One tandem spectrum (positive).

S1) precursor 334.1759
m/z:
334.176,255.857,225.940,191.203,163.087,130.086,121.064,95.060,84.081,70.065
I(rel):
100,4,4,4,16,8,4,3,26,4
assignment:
C17H24N3O4+ (precursor),-,-,-,C9H11N2O+ loss of C8H13NO3,C6H12NO2+,C6H7N3+•,C5H7N2+,C5H10N+,C4H8N+
Result: Tentative composition C17H24N3O4+. Retention 0.6 min.

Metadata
Sample origin: Mus musculus
MS platform: Q Exactive
Study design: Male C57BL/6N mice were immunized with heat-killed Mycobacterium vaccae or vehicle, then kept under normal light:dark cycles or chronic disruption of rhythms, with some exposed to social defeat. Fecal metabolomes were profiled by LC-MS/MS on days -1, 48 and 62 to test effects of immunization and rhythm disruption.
This injection: time: day -1; social defeat: SD; treatment: heat-killed Mycobacterium vaccae immunization (vs vehicle); latitude and longitude as deposited: 40.10 N, 107.25 W; method: C18 reverse phase, positive mode, Q Exactive; strain: C57BL/6N; setting: chronic disruption of rhythms; material: feces
Data set: ONR Primary - Stool
Keywords: GNPS, stool, sleep, metabolomics
